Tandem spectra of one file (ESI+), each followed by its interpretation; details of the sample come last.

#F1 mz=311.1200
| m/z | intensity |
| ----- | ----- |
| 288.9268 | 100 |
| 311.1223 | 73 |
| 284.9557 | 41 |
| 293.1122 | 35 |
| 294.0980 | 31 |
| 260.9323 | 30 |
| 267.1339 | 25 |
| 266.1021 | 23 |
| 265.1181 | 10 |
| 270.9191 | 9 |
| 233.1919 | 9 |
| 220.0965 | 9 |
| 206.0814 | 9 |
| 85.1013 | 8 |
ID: Fragments with one fitting formula: 85.1013 C6H13+. Formula: undetermined. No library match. RT = 1.2 min

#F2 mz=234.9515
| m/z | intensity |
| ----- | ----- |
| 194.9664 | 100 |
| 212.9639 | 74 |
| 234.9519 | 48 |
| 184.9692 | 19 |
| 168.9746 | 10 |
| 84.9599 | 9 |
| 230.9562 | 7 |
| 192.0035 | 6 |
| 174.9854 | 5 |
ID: Likely inorganic or metal-containing ion. (p = 0.80). RT = 1.2 min

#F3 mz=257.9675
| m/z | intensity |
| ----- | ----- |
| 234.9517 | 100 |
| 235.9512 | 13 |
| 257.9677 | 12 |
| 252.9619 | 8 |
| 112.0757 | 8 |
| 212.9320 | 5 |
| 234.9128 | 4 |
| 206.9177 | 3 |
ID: Likely inorganic or metal-containing ion. A better scan would help confirm this. (p = 0.78). RT = 1.2 min

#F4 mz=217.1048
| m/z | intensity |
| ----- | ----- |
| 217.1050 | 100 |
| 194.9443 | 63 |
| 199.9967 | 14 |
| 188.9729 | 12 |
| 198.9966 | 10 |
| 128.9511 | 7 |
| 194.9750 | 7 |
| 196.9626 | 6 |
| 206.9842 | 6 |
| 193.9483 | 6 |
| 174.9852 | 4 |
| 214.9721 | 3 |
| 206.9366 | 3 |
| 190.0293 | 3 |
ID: Likely inorganic or metal-containing ion. A better scan would help confirm this. (p = 0.78). RT = 1.3 min

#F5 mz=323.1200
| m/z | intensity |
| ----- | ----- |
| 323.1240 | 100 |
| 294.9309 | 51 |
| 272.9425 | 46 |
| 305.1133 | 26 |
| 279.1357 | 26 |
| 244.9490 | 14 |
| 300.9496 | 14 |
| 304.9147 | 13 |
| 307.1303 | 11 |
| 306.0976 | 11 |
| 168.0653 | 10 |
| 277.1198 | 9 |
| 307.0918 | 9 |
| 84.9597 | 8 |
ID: Formula: undetermined. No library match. RT = 1.3 min

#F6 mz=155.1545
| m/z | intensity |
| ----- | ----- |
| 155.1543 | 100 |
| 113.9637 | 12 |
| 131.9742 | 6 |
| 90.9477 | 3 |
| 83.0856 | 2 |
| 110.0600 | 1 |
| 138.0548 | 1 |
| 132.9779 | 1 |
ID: Fragments with one fitting formula: 83.0856 C6H11+. Formula: undetermined. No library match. RT = 1.2 min

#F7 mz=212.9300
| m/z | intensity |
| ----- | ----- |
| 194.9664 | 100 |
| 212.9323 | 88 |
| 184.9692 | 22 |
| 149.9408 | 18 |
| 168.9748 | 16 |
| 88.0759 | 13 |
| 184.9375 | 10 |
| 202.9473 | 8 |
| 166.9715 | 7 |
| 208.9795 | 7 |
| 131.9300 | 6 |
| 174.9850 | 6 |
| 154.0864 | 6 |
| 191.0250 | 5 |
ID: Likely inorganic or metal-containing ion. (p = 0.80). RT = 1.2 min

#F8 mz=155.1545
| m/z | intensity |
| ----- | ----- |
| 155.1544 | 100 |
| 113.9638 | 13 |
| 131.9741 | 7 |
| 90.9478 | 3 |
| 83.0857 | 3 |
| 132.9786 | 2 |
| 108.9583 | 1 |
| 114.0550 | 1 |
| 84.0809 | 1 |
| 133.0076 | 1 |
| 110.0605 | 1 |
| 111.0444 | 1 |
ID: Ion formula probably C9H19N2+. A better scan would help confirm this. RT = 1.1 min

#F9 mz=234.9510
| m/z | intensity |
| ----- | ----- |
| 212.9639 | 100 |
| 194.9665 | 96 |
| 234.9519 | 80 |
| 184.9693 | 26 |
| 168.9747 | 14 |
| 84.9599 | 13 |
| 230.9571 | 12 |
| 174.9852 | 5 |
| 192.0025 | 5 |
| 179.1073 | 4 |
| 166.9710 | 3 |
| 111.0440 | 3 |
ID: Likely inorganic or metal-containing ion. (p = 0.80). RT = 1.3 min

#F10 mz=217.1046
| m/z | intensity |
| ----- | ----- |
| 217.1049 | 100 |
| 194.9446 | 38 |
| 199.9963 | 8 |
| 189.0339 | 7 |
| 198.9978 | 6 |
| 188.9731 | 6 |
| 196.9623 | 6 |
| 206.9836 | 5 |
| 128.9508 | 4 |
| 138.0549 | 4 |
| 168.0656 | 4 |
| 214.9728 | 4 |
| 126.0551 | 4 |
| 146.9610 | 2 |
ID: Likely inorganic or metal-containing ion. A better scan would help confirm this. (p = 0.78). RT = 1.1 min

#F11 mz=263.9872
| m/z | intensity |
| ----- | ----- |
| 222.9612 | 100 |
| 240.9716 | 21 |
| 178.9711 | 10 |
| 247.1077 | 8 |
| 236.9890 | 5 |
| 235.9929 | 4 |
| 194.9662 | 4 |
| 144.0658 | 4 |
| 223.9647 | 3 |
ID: Likely inorganic or metal-containing ion. (p = 0.80). RT = 1.2 min

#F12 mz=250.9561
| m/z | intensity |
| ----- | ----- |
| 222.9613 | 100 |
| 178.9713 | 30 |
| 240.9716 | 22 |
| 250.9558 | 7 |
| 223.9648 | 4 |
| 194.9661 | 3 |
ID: Likely inorganic or metal-containing ion. (p = 0.80). RT = 1.1 min

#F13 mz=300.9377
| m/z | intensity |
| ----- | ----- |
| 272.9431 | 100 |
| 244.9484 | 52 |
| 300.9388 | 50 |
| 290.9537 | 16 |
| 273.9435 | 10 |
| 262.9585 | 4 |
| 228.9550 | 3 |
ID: Likely inorganic or metal-containing ion. (p = 0.80). RT = 1.3 min

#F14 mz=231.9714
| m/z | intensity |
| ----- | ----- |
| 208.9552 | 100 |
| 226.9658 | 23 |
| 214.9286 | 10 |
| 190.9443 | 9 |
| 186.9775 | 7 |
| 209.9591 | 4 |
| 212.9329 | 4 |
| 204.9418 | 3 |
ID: Likely inorganic or metal-containing ion. (p = 0.80). RT = 1.1 min

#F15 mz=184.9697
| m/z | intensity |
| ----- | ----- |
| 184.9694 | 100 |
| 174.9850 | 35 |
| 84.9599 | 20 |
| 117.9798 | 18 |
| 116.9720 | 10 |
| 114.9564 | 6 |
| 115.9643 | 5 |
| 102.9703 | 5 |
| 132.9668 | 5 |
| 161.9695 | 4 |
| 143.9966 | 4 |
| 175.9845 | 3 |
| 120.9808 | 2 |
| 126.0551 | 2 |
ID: Likely inorganic or metal-containing ion. (p = 0.80). RT = 1.3 min

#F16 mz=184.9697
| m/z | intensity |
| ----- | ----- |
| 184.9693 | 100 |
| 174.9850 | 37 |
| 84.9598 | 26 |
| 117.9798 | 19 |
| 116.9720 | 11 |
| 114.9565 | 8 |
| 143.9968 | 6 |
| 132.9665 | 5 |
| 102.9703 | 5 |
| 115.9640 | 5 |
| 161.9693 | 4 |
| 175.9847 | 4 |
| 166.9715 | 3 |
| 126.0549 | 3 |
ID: Likely inorganic or metal-containing ion. (p = 0.80). RT = 1.2 min

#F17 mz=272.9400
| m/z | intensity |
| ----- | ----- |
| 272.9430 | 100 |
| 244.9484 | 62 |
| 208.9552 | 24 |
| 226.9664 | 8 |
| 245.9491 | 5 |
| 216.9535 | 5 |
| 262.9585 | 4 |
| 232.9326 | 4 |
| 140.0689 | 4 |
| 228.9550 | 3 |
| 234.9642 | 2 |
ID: Likely inorganic or metal-containing ion. (p = 0.80). RT = 1.2 min

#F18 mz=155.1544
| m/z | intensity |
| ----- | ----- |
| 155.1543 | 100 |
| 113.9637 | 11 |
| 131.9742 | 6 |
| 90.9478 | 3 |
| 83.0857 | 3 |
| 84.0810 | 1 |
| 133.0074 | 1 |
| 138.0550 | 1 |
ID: Fragments with one fitting formula: 84.0810 C5H10N+, 83.0857 C6H11+. Formula: undetermined. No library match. RT = 1.3 min

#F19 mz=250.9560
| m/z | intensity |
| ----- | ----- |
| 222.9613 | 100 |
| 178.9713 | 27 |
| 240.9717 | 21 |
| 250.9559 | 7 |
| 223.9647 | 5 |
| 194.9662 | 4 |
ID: Likely inorganic or metal-containing ion. (p = 0.80). RT = 1.2 min

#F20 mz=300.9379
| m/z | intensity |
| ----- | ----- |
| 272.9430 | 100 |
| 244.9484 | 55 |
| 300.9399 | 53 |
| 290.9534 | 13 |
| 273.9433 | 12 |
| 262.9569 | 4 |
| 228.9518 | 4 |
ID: Likely inorganic or metal-containing ion. (p = 0.80). RT = 1.2 min

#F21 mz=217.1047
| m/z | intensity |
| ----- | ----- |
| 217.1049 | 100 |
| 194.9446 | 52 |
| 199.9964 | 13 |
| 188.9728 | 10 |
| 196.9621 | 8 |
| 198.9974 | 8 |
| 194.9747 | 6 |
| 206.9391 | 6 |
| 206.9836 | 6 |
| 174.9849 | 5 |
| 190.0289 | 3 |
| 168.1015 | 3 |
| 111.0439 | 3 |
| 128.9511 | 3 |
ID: Likely inorganic or metal-containing ion. A better scan would help confirm this. (p = 0.78). RT = 1.2 min

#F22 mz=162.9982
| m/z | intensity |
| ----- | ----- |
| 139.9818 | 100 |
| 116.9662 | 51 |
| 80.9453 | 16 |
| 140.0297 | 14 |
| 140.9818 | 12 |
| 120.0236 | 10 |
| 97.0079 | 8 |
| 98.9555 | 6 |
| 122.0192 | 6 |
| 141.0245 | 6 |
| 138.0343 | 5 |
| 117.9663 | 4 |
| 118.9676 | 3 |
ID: Likely inorganic or metal-containing ion. (p = 0.80). RT = 1.1 min

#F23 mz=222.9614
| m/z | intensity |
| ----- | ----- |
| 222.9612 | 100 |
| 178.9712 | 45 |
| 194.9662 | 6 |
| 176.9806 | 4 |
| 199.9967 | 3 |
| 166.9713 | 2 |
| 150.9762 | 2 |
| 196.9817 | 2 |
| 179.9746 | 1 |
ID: Likely inorganic or metal-containing ion. (p = 0.80). RT = 1.1 min

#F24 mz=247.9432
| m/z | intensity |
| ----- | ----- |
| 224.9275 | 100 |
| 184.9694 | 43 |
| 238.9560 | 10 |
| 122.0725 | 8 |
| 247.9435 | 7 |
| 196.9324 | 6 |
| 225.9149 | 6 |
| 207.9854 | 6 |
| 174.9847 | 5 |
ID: Likely inorganic or metal-containing ion. (p = 0.80). RT = 1.3 min

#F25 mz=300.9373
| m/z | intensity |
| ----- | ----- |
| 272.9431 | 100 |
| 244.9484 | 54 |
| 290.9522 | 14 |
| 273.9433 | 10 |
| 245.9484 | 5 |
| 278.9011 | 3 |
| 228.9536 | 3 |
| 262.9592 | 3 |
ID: Likely inorganic or metal-containing ion. (p = 0.80). RT = 1.1 min

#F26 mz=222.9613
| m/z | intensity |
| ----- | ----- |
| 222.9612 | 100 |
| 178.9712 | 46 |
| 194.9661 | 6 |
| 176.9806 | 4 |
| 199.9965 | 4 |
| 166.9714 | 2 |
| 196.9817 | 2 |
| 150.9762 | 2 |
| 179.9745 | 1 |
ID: Likely inorganic or metal-containing ion. (p = 0.80). RT = 1.3 min

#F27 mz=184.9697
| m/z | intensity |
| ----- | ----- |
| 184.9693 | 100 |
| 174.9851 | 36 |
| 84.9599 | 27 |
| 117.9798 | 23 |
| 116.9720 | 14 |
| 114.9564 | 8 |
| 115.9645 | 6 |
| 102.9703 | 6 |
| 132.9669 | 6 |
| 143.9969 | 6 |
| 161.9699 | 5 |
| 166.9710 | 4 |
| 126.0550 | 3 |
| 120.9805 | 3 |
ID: Likely inorganic or metal-containing ion. (p = 0.80). RT = 1.1 min

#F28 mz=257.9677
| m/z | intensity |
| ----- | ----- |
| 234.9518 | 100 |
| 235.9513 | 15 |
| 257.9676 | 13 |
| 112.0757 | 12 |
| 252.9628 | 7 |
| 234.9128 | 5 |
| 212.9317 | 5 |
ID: Likely inorganic or metal-containing ion. A better scan would help confirm this. (p = 0.78). RT = 1.3 min

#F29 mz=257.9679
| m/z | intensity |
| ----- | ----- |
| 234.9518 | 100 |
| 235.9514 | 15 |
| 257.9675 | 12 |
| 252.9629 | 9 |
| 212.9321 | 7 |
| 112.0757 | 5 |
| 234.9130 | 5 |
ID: Likely inorganic or metal-containing ion. A better scan would help confirm this. (p = 0.78). RT = 1.1 min

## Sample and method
Source given for the study: environmental samples
Mass spectrometer: Q Exactive
Preparation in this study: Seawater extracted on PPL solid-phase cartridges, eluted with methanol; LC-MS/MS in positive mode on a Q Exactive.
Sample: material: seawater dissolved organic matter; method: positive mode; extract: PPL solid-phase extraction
Study: Marine DOM Hawaii K-Bay Survey
Accession: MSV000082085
